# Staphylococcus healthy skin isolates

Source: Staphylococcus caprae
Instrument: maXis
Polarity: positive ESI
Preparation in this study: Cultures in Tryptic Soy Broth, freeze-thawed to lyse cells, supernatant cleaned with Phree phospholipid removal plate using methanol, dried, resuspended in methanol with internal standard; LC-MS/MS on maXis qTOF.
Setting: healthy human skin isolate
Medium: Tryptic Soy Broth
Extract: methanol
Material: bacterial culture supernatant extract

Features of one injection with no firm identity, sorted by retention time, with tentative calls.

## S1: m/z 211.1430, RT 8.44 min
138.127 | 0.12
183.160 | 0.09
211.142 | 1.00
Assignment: Likely formula C11H18N2O2 ([M+H]+, ion C11H19N2O2+). Class: Carboxylic acids and derivatives. A better scan would help confirm this. Estimated probability 0.73.
Peak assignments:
  m/z 211.142 precursor
  m/z 138.127 C9H16N+ loss of C2H3NO2
Possible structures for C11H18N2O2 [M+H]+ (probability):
  Cyclo(proline-leucine), CC(C)CC1NC(=O)C2CCCN2C1=O (0.29)
  CC(C)C1N=C(O)C2(C)CCCN2C1=O (0.03)
  other (0.68)

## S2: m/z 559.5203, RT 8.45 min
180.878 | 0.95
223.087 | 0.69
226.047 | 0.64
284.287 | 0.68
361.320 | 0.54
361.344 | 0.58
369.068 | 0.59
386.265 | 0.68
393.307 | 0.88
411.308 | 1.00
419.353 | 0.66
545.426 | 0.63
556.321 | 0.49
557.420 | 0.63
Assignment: Composition C34H68N2NaO2+; not identified further. Another ion of the same compound would help confirm this.

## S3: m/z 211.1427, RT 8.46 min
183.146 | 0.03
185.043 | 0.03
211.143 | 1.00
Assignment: Composition C11H19N2O2+; not identified further. A better scan would help confirm this.

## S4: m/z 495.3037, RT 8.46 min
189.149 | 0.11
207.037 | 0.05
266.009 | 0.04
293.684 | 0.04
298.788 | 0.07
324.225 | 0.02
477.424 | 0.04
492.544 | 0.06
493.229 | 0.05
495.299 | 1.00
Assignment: Composition C29H45NaO3P+; not identified further. Another ion of the same compound would help confirm this.

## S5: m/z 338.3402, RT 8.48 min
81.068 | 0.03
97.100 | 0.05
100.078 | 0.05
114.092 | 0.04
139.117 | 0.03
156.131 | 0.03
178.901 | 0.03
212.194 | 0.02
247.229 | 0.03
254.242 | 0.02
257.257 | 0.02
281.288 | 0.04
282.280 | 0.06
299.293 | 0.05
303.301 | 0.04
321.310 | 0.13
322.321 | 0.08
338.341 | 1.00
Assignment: Ion formula probably C22H44NO+.

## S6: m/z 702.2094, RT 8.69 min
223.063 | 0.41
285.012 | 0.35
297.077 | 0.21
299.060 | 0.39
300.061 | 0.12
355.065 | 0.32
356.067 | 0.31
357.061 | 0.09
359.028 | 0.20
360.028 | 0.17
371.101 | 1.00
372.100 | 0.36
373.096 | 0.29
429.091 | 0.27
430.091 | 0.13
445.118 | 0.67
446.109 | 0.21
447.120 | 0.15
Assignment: Reads as siloxane background ion. Estimated probability 0.95.

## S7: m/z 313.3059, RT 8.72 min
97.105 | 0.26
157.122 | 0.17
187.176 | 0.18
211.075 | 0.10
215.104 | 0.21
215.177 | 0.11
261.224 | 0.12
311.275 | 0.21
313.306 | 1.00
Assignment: Ion formula probably C20H41O2+. A better scan would help confirm this.

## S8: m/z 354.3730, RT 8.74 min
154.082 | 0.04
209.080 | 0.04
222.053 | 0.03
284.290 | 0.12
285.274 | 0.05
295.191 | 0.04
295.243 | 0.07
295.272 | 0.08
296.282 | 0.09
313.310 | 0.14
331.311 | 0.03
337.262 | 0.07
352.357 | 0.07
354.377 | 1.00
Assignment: Ion formula probably C23H48NO+. A better scan would help confirm this.
